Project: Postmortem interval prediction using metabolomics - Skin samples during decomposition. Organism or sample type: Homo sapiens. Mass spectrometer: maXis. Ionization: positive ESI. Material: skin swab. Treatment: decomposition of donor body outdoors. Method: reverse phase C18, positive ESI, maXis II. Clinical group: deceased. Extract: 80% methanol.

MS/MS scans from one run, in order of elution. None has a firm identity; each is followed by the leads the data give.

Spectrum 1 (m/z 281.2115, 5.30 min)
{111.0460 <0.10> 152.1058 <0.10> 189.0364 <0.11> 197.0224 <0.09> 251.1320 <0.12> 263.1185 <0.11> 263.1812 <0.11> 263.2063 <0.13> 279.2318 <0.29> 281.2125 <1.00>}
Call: Tentative composition C17H29O3+.

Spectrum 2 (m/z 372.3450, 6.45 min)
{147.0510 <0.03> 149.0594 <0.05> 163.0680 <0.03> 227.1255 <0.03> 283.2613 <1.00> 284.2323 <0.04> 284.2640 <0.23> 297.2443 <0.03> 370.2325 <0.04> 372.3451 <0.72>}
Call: Tentatively 2-hexadecanoyloxyethyl-(2-hydroxyethyl)-dimethylazanium, CCCCCCCCCCCCCCCC(=O)OCC[N+](C)(C)CCO or a related isomer (C22H46NO3, [M]+). This scan alone may not settle the call. Estimated probability 0.55.
Possible structures for C22H46NO3 [M]+ (probability): 2-hexadecanoyloxyethyl-(2-hydroxyethyl)-dimethylazanium, CCCCCCCCCCCCCCCC(=O)OCC[N+](C)(C)CCO 55%; none of these 45%
Assigned peaks: 372.3451 = precursor; 283.2613 = C18H35O2+ (loss of C4H11NO)

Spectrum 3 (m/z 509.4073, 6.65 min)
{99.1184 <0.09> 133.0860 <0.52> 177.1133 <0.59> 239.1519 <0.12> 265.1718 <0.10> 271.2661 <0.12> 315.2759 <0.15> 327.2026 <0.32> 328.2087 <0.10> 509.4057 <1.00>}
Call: Tentative composition C27H57O8+. This scan alone may not settle the call. Estimated probability 0.81.
Possible structures for C27H56O8 [M+H]+ (probability): CCCCCCCCCCCCCOCCOCCOCCOCCOCCOCCOCCO 3%; CCCCCCCCC(CCCC)OCCOCCOCCOCCOCCOCCOCCO 3%; CCCCCCCC(CCCCC)OCCOCCOCCOCCOCCOCCOCCO 3%; CC(C)CCCCCCCCCCOCCOCCOCCOCCOCCOCCOCCO 3%; none of these 88%
Assigned peaks: 509.4057 = precursor; 327.2026 = C14H31O8+; 271.2661 = C17H35O2+; 99.1184 = C7H15+

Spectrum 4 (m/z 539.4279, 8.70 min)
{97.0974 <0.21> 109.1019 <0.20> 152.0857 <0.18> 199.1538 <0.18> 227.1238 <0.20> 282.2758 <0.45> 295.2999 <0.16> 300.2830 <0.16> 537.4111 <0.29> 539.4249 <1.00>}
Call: Tentative composition C32H59O6+. The call may need more than this one scan.
